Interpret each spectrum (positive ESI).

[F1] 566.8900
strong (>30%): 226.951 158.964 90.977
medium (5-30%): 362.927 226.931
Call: Likely inorganic or metal-containing ion. It comes off at 367 s.

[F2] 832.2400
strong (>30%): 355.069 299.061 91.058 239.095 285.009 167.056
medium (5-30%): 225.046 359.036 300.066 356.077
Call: Likely siloxane background ion. It comes off at 367 s.

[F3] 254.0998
strong (>30%): 172.097 [C8H14NO3+ (loss of C2H3NaO2)] 87.045 [C4H7O2+]
medium (5-30%): 254.099 [precursor] 173.100 194.079 [C8H13NNaO3+ (loss of C2H4O2)] 186.112 [C9H16NO3+ (loss of CHNaO2)]
weak (<5%): 101.060 88.048
Call: Tentatively 2-[acetyl(2-acetyloxyethyl)amino]ethyl acetate, CC(=O)OCCN(CCOC(C)=O)C(C)=O (C10H17NO5, [M+Na]+). Likely class: Carboxylic acids and derivatives. It comes off at 369 s.
Ranked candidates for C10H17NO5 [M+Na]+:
- 0.65 2-[acetyl(2-acetyloxyethyl)amino]ethyl acetate, CC(=O)OCCN(CCOC(C)=O)C(C)=O
- 0.35 other

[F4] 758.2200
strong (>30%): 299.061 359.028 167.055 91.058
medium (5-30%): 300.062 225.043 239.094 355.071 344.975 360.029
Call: Likely siloxane background ion. It comes off at 370 s.

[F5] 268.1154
strong (>30%): 186.112 [C9H16NO3+ (loss of C2H3NaO2)] 172.097 [C8H14NO3+ (loss of C3H5NaO2)] 101.060 [C5H9O2+] 87.045 [C4H7O2+]
medium (5-30%): 90.977 268.115 [precursor] 187.116 158.964 173.100 208.094 [C9H15NNaO3+ (loss of C2H4O2)]
Call: Likely formula C11H19NO5 ([M+Na]+, ion C11H19NNaO5+). Likely class: Carboxylic acids and derivatives. This ion alone may not settle the call. It comes off at 370 s.

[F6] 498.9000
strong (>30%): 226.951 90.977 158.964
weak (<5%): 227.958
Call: Probably not a sample metabolite as such: salt cluster ion, C7H3O10F6Na6+. It comes off at 371 s.

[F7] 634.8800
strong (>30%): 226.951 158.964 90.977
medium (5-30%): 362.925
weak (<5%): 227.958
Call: Likely inorganic or metal-containing ion. It comes off at 371 s.

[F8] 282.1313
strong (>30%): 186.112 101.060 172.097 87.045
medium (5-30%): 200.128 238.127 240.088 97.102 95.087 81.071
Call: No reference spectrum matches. No confident formula. Fragments with one fitting formula: 172.097 C8H14NO3+, 101.060 C5H9O2+, 87.045 C4H7O2+. It comes off at 371 s.

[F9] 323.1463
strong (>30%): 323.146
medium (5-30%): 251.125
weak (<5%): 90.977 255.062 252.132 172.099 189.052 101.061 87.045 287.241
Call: Ion formula C15H24NaO6+; adduct and structure open. This ion alone may not settle the call. It comes off at 372 s.

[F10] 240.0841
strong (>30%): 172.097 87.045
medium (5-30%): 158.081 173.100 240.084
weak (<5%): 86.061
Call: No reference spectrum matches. Candidate ion formulas, none certain: C9H15NNaO5+, score 0.25. Fragments with one fitting formula: 172.097 C8H14NO3+, 158.081 C7H12NO3+, 87.045 C4H7O2+. It comes off at 372 s.

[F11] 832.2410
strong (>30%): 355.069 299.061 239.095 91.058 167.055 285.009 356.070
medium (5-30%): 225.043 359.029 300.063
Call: Likely siloxane background ion. It comes off at 373 s.

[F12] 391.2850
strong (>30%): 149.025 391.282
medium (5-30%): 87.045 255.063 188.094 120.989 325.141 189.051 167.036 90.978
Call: Best ion formula, uncertain: C24H39O4+. Some main peaks are unassigned, so the spectrum may be mixed. It comes off at 373 s.

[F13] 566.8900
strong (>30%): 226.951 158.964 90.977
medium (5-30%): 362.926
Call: Likely inorganic or metal-containing ion. It comes off at 373 s.

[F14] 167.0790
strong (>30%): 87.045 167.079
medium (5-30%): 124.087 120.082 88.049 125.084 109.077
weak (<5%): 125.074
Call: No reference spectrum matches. No confident formula. Fragments with one fitting formula: 87.045 C4H7O2+. It comes off at 374 s.

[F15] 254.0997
strong (>30%): 172.097 [C8H14NO3+ (loss of C2H3NaO2)] 87.045 [C4H7O2+]
medium (5-30%): 254.099 [precursor] 173.100 194.079 [C8H13NNaO3+ (loss of C2H4O2)] 186.112 [C9H16NO3+ (loss of CHNaO2)]
weak (<5%): 101.060
Call: Tentatively 2-[acetyl(2-acetyloxyethyl)amino]ethyl acetate, CC(=O)OCCN(CCOC(C)=O)C(C)=O (C10H17NO5, [M+Na]+). Likely class: Carboxylic acids and derivatives. It comes off at 375 s.
Ranked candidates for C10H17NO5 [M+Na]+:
- 0.65 2-[acetyl(2-acetyloxyethyl)amino]ethyl acetate, CC(=O)OCCN(CCOC(C)=O)C(C)=O
- 0.35 other

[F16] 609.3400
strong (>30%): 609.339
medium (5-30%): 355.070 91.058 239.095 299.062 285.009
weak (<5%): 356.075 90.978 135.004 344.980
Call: Likely siloxane background ion. It comes off at 375 s.

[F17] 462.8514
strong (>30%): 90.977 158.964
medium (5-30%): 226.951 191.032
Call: Probably not a sample metabolite as such: salt cluster ion, C4H8O10Cl2Na6K+. It comes off at 375 s.

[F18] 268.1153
strong (>30%): 186.112 [C9H16NO3+ (loss of C2H3NaO2)] 172.097 [C8H14NO3+ (loss of C3H5NaO2)] 101.060 [C5H9O2+] 87.045 [C4H7O2+] 90.977
medium (5-30%): 268.115 [precursor] 187.116 158.964 173.100
weak (<5%): 194.079 [C8H13NNaO3+ (loss of C3H6O2)]
Call: Likely formula C11H19NO5 ([M+Na]+, ion C11H19NNaO5+). Likely class: Carboxylic acids and derivatives. This ion alone may not settle the call. It comes off at 376 s.

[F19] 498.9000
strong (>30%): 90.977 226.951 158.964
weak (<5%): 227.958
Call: Probably not a sample metabolite as such: salt cluster ion, C7H3O10F6Na6+. It comes off at 376 s.

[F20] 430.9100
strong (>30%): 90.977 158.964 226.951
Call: Likely inorganic or metal-containing ion. It comes off at 377 s.

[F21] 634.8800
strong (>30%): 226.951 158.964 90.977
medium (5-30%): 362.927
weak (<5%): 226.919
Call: Likely inorganic or metal-containing ion. It comes off at 378 s.

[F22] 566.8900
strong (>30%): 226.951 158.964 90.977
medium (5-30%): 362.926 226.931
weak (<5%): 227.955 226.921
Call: Likely inorganic or metal-containing ion. It comes off at 380 s.

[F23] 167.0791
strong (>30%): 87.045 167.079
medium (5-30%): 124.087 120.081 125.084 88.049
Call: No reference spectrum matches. No confident formula. Fragments with one fitting formula: 87.045 C4H7O2+. It comes off at 380 s.

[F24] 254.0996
strong (>30%): 172.097 [C8H14NO3+ (loss of C2H3NaO2)] 87.045 [C4H7O2+]
medium (5-30%): 254.099 [precursor] 173.100 194.079 [C8H13NNaO3+ (loss of C2H4O2)] 186.112 [C9H16NO3+ (loss of CHNaO2)]
weak (<5%): 101.060 88.048 86.061
Call: Tentatively 2-[acetyl(2-acetyloxyethyl)amino]ethyl acetate, CC(=O)OCCN(CCOC(C)=O)C(C)=O (C10H17NO5, [M+Na]+). Likely class: Carboxylic acids and derivatives. It comes off at 380 s.
Ranked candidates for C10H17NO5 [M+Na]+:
- 0.65 2-[acetyl(2-acetyloxyethyl)amino]ethyl acetate, CC(=O)OCCN(CCOC(C)=O)C(C)=O
- 0.35 other

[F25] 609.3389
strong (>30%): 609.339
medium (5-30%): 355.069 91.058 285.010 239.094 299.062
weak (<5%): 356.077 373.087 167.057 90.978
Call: Likely siloxane background ion. It comes off at 380 s.

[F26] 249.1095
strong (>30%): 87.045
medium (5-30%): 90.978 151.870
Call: Best ion formula, uncertain: C12H18NaO4+. It comes off at 380 s.

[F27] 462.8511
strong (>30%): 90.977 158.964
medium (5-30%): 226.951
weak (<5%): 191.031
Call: Probably not a sample metabolite as such: salt cluster ion, C4H8O10Cl2Na6K+. It comes off at 381 s.

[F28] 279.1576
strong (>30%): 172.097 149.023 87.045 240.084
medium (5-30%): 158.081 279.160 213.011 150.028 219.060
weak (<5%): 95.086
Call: Likely formula C16H22O4 ([M+H]+, ion C16H23O4+). It comes off at 382 s.

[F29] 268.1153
strong (>30%): 186.112 [C9H16NO3+ (loss of C2H3NaO2)] 172.097 [C8H14NO3+ (loss of C3H5NaO2)] 101.060 [C5H9O2+] 87.045 [C4H7O2+] 90.977
medium (5-30%): 268.115 [precursor] 187.116 158.964 173.100
weak (<5%): 208.094 [C9H15NNaO3+ (loss of C2H4O2)]
Call: Likely formula C11H19NO5 ([M+Na]+, ion C11H19NNaO5+). Likely class: Carboxylic acids and derivatives. This ion alone may not settle the call. It comes off at 382 s.

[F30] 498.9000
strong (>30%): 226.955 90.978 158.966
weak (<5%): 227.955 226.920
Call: Probably not a sample metabolite as such: salt cluster ion, C7H3O10F6Na6+. It comes off at 382 s.

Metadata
Instrument: Q-Exactive
Preparation in this study: Methanol extracts of Rothia isolates analysed by non-targeted LC-MS/MS on a Q-Exactive.
Run type: medium control
Extract: methanol
Dataset: Rothia Isolates
Keywords: Metabolic profile, Rothia, Valinomycin, non-targeted LC-MS/MS
Accession: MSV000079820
